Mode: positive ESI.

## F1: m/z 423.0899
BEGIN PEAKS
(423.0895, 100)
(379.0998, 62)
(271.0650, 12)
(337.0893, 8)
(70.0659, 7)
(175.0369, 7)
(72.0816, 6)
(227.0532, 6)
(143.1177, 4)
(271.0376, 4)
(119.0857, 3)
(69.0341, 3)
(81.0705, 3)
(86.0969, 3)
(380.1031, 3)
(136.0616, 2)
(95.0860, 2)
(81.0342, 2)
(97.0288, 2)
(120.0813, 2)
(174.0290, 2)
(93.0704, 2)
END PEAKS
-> Losses from the precursor: CO2 to 379.0998, C3H2O3 to 337.0893. By mass alone: 143.1177 C7H15N2O+. No formula scored well. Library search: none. Collision energy 27.5.

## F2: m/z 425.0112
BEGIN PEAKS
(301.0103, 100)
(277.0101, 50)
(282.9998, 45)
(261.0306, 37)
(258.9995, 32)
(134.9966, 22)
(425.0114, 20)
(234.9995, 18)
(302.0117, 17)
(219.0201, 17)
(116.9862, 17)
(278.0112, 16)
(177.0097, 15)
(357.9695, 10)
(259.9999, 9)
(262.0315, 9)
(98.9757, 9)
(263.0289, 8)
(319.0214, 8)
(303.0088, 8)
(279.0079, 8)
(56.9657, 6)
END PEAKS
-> Likely metal adduct ion. Confidence 0.53. Collision energy 27.5.

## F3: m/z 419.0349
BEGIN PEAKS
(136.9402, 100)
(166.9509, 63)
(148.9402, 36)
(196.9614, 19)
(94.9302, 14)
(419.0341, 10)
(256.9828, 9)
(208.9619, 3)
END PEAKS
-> Likely inorganic or metal-containing ion. Confidence 0.80. Collision energy 27.5.

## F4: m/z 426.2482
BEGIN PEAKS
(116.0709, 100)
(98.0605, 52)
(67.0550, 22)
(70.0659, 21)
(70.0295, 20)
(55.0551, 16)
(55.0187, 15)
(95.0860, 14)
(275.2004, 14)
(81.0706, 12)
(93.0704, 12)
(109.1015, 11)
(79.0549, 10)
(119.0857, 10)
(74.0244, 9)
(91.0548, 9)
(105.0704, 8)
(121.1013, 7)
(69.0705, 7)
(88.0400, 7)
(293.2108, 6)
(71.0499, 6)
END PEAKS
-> Ion formula probably C22H36NO7+. Confidence 0.87. Collision energy 27.5.
Assigned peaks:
- m/z 55.0187 C3H3O+
- m/z 55.0551 C4H7+
- m/z 67.0550 C5H7+
- m/z 69.0705 C5H9+
- m/z 70.0295 C3H4NO+
- m/z 70.0659 C4H8N+
- m/z 71.0499 C4H7O+
- m/z 74.0244 C2H4NO2+
- m/z 79.0549 C6H7+
- m/z 81.0706 C6H9+
- m/z 88.0400 C3H6NO2+
- m/z 91.0548 C7H7+
- m/z 93.0704 C7H9+
- m/z 95.0860 C7H11+
- m/z 98.0605 C5H8NO+
- m/z 105.0704 C8H9+
- m/z 109.1015 C8H13+
- m/z 116.0709 C5H10NO2+
- m/z 119.0857 C9H11+
- m/z 121.1013 C9H13+
- m/z 275.2004 C18H27O2+
- m/z 293.2108 C18H29O3+

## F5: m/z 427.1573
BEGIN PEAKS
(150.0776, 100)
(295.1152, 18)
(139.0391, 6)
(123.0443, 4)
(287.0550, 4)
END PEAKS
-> Tentatively CC(O)C(NC(=O)N(C)c1ncnc2c1ncn2C1OC(CO)C(O)C1O)C(=O)O (C16H22N6O8, [M+H]+). Confidence 0.54. Collision energy 27.5.
Assigned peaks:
- m/z 123.0443 C7H7O2+
- m/z 139.0391 C7H7O3+
- m/z 150.0776 C6H8N5+
- m/z 295.1152 C11H15N6O4+
Candidates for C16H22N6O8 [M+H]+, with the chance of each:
- 0.54 CC(O)C(NC(=O)N(C)c1ncnc2c1ncn2C1OC(CO)C(O)C1O)C(=O)O
- 0.46 none of these

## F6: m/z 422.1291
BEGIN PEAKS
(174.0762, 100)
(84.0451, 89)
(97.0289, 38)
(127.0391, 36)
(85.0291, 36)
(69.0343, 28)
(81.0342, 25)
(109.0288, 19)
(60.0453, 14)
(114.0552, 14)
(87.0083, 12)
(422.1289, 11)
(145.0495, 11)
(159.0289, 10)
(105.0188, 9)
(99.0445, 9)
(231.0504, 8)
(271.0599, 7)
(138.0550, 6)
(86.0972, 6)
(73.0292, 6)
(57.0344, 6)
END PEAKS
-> Ion formula probably C16H24NO12+. Confidence 0.76. Collision energy 27.5.
Assigned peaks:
- m/z 57.0344 C3H5O+
- m/z 60.0453 C2H6NO+
- m/z 69.0343 C4H5O+
- m/z 73.0292 C3H5O2+
- m/z 81.0342 C5H5O+
- m/z 84.0451 C4H6NO+
- m/z 85.0291 C4H5O2+
- m/z 86.0972 C5H12N+
- m/z 87.0083 C3H3O3+
- m/z 97.0289 C5H5O2+
- m/z 99.0445 C5H7O2+
- m/z 105.0188 C3H5O4+
- m/z 109.0288 C6H5O2+
- m/z 114.0552 C5H8NO2+
- m/z 127.0391 C6H7O3+
- m/z 138.0550 C7H8NO2+
- m/z 145.0495 C6H9O4+
- m/z 159.0289 C6H7O5+
- m/z 174.0762 C7H12NO4+
- m/z 231.0504 C9H11O7+
- m/z 271.0599 C15H11O5+
- m/z 422.1289 precursor

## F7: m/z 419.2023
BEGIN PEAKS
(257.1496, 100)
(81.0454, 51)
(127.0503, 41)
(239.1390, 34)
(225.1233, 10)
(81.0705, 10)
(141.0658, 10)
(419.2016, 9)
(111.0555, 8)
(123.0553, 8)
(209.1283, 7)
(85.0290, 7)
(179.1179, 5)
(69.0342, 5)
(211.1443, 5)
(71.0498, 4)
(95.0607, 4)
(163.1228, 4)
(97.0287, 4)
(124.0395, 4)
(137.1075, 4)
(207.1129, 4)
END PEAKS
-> Likely formula C18H30N2O9 ([M+H]+, ion C18H31N2O9+). Confidence 0.82. Collision energy 27.5.
Assigned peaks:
- m/z 69.0342 C4H5O+
- m/z 71.0498 C4H7O+
- m/z 81.0454 C4H5N2+
- m/z 81.0705 C6H9+
- m/z 85.0290 C4H5O2+
- m/z 111.0555 C5H7N2O+
- m/z 123.0553 C6H7N2O+
- m/z 127.0503 C5H7N2O2+
- m/z 141.0658 C6H9N2O2+
- m/z 179.1179 C10H15N2O+
- m/z 209.1283 C11H17N2O2+
- m/z 211.1443 C11H19N2O2+
- m/z 225.1233 C11H17N2O3+
- m/z 239.1390 C12H19N2O3+
- m/z 257.1496 C12H21N2O4+
- m/z 419.2016 precursor

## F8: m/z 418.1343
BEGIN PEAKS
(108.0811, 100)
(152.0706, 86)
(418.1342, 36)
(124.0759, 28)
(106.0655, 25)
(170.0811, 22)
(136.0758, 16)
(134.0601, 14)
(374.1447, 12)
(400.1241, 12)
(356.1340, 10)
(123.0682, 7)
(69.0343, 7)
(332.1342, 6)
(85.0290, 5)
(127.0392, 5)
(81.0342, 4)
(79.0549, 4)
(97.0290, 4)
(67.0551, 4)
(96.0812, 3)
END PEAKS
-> [M+H]+ of C17H23NO11; probably Cc1ncc(COC2OC(COC(=O)CC(=O)O)C(O)C(O)C2O)c(CO)c1O or a near isomer. Class: Pyridines and derivatives. Confidence 0.74. Collision energy 27.5.
Assigned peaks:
- m/z 69.0343 C4H5O+
- m/z 81.0342 C5H5O+
- m/z 85.0290 C4H5O2+
- m/z 106.0655 C7H8N+
- m/z 108.0811 C7H10N+
- m/z 124.0759 C7H10NO+
- m/z 127.0392 C6H7O3+
- m/z 134.0601 C8H8NO+
- m/z 136.0758 C8H10NO+
- m/z 152.0706 C8H10NO2+
- m/z 170.0811 C8H12NO3+
- m/z 332.1342 C14H22NO8+ (loss of C3H2O3)
- m/z 356.1340 C16H22NO8+ (loss of CH2O3)
- m/z 374.1447 C16H24NO9+ (loss of CO2)
- m/z 400.1241 C17H22NO10+ (loss of H2O)
- m/z 418.1342 precursor
Candidates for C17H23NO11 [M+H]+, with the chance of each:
- 0.74 Cc1ncc(COC2OC(COC(=O)CC(=O)O)C(O)C(O)C2O)c(CO)c1O
- 0.26 none of these

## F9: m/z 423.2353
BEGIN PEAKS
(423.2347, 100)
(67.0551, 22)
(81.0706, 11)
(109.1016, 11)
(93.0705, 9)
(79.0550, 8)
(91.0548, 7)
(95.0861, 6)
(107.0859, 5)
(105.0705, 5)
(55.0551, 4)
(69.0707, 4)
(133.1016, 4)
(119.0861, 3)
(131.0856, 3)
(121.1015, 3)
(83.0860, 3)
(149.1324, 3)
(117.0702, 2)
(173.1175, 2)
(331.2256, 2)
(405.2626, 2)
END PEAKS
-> Likely formula C21H36O7 ([M+Na]+, ion C21H36NaO7+). Confidence 0.76. Collision energy 27.5.
Assigned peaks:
- m/z 55.0551 C4H7+
- m/z 67.0551 C5H7+
- m/z 69.0707 C5H9+
- m/z 79.0550 C6H7+
- m/z 81.0706 C6H9+
- m/z 83.0860 C6H11+
- m/z 91.0548 C7H7+
- m/z 93.0705 C7H9+
- m/z 95.0861 C7H11+
- m/z 105.0705 C8H9+
- m/z 107.0859 C8H11+
- m/z 109.1016 C8H13+
- m/z 117.0702 C9H9+
- m/z 119.0861 C9H11+
- m/z 121.1015 C9H13+
- m/z 131.0856 C10H11+
- m/z 133.1016 C10H13+
- m/z 149.1324 C11H17+
- m/z 173.1175 C9H17O3+
- m/z 331.2256 C19H32NaO3+ (loss of C2H4O4)
- m/z 423.2347 precursor

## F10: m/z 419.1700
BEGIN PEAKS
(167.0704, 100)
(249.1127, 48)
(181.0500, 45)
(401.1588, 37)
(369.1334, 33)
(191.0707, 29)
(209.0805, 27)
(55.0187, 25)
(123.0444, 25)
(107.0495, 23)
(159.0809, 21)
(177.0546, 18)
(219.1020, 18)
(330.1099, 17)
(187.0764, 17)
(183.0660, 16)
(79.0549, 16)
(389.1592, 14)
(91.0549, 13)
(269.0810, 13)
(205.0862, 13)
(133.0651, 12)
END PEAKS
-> [M+H]+ of C22H26O8; probably syringaresinol, COc1cc(C2OCC3C(c4cc(OC)c(O)c(OC)c4)OCC23)cc(OC)c1O or a near isomer. Confidence 0.73. Collision energy 27.5.
Assigned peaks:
- m/z 55.0187 C3H3O+
- m/z 79.0549 C6H7+
- m/z 91.0549 C7H7+
- m/z 107.0495 C7H7O+
- m/z 123.0444 C7H7O2+
- m/z 133.0651 C9H9O+
- m/z 159.0809 C11H11O+
- m/z 167.0704 C9H11O3+
- m/z 177.0546 C10H9O3+
- m/z 181.0500 C9H9O4+
- m/z 183.0660 C9H11O4+
- m/z 187.0764 C12H11O2+
- m/z 191.0707 C11H11O3+
- m/z 205.0862 C12H13O3+
- m/z 209.0805 C11H13O4+
- m/z 219.1020 C13H15O3+
- m/z 249.1127 C14H17O4+
- m/z 269.0810 C16H13O4+
- m/z 330.1099 C18H18O6+•
- m/z 369.1334 C21H21O6+ (loss of CH6O2)
- m/z 389.1592 C21H25O7+ (loss of CH2O)
Candidates, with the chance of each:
- 0.47 syringaresinol, COc1cc(C2OCC3C(c4cc(OC)c(O)c(OC)c4)OCC23)cc(OC)c1O as [M+H]+
- 0.04 COc1cc2c(c(OC)c1O)OCC1Cc3cc(OC)c(O)c(OC)c3C2C1CO as [M+H]+
- 0.04 COc1cc(C2OC(c3cc(OC)c(O)c(OC)c3)C(CO)C2CO)cc(OC)c1O as [M+H-H2O]+
- 0.45 none of these

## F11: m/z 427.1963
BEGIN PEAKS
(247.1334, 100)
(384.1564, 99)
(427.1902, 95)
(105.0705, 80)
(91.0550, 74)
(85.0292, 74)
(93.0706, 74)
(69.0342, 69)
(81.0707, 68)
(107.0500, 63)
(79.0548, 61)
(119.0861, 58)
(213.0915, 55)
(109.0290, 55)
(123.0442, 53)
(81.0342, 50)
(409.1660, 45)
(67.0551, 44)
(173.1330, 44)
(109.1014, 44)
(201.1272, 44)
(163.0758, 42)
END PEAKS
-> Losses from the precursor: C6H12O6 to 247.1334. By mass alone: 173.1330 C13H17+, 123.0442 C7H7O2+, 119.0861 C9H11+, 109.1014 C8H13+, 109.0290 C6H5O2+, 105.0705 C8H9+, 79.0548 C6H7+. No formula scored well. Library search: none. Collision energy 27.5.

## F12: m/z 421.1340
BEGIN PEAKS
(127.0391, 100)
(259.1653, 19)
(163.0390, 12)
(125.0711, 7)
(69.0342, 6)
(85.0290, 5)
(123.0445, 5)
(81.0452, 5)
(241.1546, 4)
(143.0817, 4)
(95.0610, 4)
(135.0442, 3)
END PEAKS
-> [M+H]+ of C17H24O12; probably Cc1occc(=O)c1OC1OC(COC2OCC(O)(CO)C2O)C(O)C(O)C1O or a near isomer. Confidence 0.72. Collision energy 27.5.
Assigned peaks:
- m/z 69.0342 C4H5O+
- m/z 85.0290 C4H5O2+
- m/z 123.0445 C7H7O2+
- m/z 127.0391 C6H7O3+
- m/z 163.0390 C9H7O3+

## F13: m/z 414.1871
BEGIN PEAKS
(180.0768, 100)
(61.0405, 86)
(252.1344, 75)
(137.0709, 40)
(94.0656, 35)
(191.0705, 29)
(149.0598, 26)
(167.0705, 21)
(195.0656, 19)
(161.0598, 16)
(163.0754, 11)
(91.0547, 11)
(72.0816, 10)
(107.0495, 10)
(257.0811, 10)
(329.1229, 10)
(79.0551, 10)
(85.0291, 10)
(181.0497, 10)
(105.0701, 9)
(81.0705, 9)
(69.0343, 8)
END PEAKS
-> Losses from the precursor: C6H10O5 to 252.1344. By mass alone: 137.0709 C7H9N2O+, 107.0495 C7H7O+, 105.0701 C8H9+, 94.0656 C6H8N+, 91.0547 C7H7+. No formula scored well. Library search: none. Collision energy 27.5.

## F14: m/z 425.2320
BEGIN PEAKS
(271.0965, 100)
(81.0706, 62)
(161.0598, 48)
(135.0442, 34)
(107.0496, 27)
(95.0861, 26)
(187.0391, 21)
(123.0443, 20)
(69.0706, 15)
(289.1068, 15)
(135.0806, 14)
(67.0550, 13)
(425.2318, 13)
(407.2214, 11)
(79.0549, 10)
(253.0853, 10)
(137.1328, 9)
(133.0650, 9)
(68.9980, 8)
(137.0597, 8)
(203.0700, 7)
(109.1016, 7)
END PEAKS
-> Likely formula C26H32O5 ([M+H]+, ion C26H33O5+). Confidence 0.79. Collision energy 27.5.
Assigned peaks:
- m/z 67.0550 C5H7+
- m/z 68.9980 C3HO2+
- m/z 69.0706 C5H9+
- m/z 79.0549 C6H7+
- m/z 81.0706 C6H9+
- m/z 95.0861 C7H11+
- m/z 107.0496 C7H7O+
- m/z 109.1016 C8H13+
- m/z 123.0443 C7H7O2+
- m/z 133.0650 C9H9O+
- m/z 135.0442 C8H7O2+
- m/z 135.0806 C9H11O+
- m/z 137.0597 C8H9O2+
- m/z 137.1328 C10H17+
- m/z 161.0598 C10H9O2+
- m/z 187.0391 C11H7O3+
- m/z 203.0700 C12H11O3+
- m/z 271.0965 C16H15O4+
- m/z 289.1068 C16H17O5+
- m/z 407.2214 C26H31O4+ (loss of H2O)
- m/z 425.2318 precursor

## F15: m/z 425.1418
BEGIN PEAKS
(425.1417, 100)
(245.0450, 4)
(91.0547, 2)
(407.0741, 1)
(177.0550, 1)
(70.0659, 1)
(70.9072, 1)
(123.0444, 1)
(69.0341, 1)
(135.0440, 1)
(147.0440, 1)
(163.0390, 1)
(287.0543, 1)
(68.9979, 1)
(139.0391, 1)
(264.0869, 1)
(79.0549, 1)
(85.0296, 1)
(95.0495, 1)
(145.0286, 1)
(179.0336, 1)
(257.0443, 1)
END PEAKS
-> By mass alone: 139.0391 C7H7O3+, 123.0444 C7H7O2+, 95.0495 C6H7O+, 91.0547 C7H7+, 69.0341 C4H5O+. No formula scored well. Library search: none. Collision energy 27.5.

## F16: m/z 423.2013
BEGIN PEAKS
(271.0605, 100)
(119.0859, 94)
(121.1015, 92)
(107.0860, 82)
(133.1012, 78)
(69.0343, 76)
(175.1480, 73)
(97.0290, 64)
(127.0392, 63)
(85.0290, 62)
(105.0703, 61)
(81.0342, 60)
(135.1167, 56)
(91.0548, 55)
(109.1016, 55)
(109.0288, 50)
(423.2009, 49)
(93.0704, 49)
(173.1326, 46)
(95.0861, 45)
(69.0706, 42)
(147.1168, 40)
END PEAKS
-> By mass alone: 173.1326 C13H17+, 147.1168 C11H15+, 135.1167 C10H15+, 133.1012 C10H13+, 127.0392 C6H7O3+, 121.1015 C9H13+, 119.0859 C9H11+, 109.1016 C8H13+, 109.0288 C6H5O2+, 107.0860 C8H11+, 105.0703 C8H9+, 97.0290 C5H5O2+, 95.0861 C7H11+, 93.0704 C7H9+, 91.0548 C7H7+, 85.0290 C4H5O2+. No formula scored well. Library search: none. Collision energy 27.5.

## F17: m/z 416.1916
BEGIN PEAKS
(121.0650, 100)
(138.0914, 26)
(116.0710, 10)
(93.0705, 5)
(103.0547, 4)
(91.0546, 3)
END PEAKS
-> Tentative formulas, best first: C19H30NO9+ (score 0.85, explains 71%). Under C19H30NO9+: peaks explained: 121.0650 C8H9O+, 93.0705 C7H9+. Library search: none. Collision energy 27.5.

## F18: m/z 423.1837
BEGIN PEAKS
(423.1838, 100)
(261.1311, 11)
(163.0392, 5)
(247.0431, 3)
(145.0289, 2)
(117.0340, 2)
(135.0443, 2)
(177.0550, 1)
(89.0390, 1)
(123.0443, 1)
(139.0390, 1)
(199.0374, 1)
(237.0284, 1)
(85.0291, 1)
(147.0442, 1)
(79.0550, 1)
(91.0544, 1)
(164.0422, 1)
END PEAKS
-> Losses from the precursor: C6H10O5 to 261.1311. Tentative formulas, best first: C16H32NaO11+ (score 0.56, explains 89%); C22H31O6S+ (score 0.34, explains 84%). Top candidate: [M+Na]+ of C16H32O11. Under C16H32NaO11+: peaks explained: 261.1311 C10H22NaO6+, 247.0431 C7H12NaO8+, 177.0550 C10H9O3+, 163.0392 C9H7O3+, 147.0442 C9H7O2+, 145.0289 C9H5O2+, 139.0390 C7H7O3+, 135.0443 C8H7O2+, 123.0443 C7H7O2+, 117.0340 C8H5O+, 91.0544 C7H7+, 89.0390 C7H5+, 85.0291 C4H5O2+, 79.0550 C6H7+. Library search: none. Collision energy 27.5.

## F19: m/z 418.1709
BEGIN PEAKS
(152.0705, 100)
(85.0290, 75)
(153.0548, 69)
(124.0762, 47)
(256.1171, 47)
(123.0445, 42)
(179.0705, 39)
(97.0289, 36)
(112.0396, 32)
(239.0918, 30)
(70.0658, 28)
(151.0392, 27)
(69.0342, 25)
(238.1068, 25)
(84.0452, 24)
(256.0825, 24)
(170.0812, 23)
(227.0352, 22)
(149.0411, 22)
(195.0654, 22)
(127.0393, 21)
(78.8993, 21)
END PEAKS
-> Likely formula C18H27NO10 ([M+H]+, ion C18H28NO10+). Confidence 0.80. Collision energy 27.5.
Assigned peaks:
- m/z 69.0342 C4H5O+
- m/z 70.0658 C4H8N+
- m/z 84.0452 C4H6NO+
- m/z 85.0290 C4H5O2+
- m/z 97.0289 C5H5O2+
- m/z 112.0396 C5H6NO2+
- m/z 123.0445 C7H7O2+
- m/z 124.0762 C7H10NO+
- m/z 127.0393 C6H7O3+
- m/z 151.0392 C8H7O3+
- m/z 152.0705 C8H10NO2+
- m/z 153.0548 C8H9O3+
- m/z 170.0812 C8H12NO3+
- m/z 179.0705 C10H11O3+
- m/z 195.0654 C10H11O4+
- m/z 227.0352 C13H7O4+
- m/z 239.0918 C12H15O5+
- m/z 256.0825 C11H14NO6+

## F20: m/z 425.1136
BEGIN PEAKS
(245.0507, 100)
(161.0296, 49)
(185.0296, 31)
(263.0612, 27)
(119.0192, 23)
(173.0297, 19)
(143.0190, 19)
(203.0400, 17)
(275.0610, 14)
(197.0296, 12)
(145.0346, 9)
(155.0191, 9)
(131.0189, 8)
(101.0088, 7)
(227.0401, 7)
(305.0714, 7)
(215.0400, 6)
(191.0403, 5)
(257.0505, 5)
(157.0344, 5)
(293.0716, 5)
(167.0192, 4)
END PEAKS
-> Losses from the precursor: C6H10O5 to 263.0612, C6H12O6 to 245.0507. No formula scored well. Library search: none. Collision energy 27.5.

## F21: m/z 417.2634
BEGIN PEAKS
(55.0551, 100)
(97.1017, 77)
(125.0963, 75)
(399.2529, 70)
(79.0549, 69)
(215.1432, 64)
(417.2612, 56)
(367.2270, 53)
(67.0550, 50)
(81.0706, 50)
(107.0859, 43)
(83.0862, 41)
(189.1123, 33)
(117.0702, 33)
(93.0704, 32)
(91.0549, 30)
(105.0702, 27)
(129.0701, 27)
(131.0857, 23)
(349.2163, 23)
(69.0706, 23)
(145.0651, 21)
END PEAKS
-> Losses from the precursor: H2O to 399.2529. By mass alone: 131.0857 C10H11+, 129.0701 C10H9+, 125.0963 C8H13O+, 117.0702 C9H9+, 107.0859 C8H11+, 105.0702 C8H9+, 97.1017 C7H13+, 93.0704 C7H9+, 91.0549 C7H7+. No formula scored well. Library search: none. Collision energy 27.5.

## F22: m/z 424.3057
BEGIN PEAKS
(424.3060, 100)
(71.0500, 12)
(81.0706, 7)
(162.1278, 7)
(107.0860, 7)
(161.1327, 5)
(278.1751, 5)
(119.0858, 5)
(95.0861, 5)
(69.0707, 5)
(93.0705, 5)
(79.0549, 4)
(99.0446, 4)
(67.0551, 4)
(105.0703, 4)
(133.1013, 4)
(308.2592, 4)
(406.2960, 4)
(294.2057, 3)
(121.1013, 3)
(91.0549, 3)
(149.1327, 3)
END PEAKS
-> Likely formula C24H41NO5 ([M+H]+, ion C24H42NO5+). Confidence 0.84. Collision energy 27.5.
Assigned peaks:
- m/z 67.0551 C5H7+
- m/z 69.0707 C5H9+
- m/z 71.0500 C4H7O+
- m/z 79.0549 C6H7+
- m/z 81.0706 C6H9+
- m/z 91.0549 C7H7+
- m/z 93.0705 C7H9+
- m/z 95.0861 C7H11+
- m/z 99.0446 C5H7O2+
- m/z 105.0703 C8H9+
- m/z 107.0860 C8H11+
- m/z 119.0858 C9H11+
- m/z 121.1013 C9H13+
- m/z 133.1013 C10H13+
- m/z 149.1327 C11H17+
- m/z 161.1327 C12H17+
- m/z 162.1278 C11H16N+
- m/z 278.1751 C16H24NO3+
- m/z 308.2592 C19H34NO2+
- m/z 406.2960 C24H40NO4+ (loss of H2O)
- m/z 424.3060 precursor

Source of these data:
Organism listed for the study: Artocarpus heterophyllus
Acquired on: Q Exactive
Dataset: Reference metabolome of Artocarpus heterophyllus, several tissues, redundant spectra removed
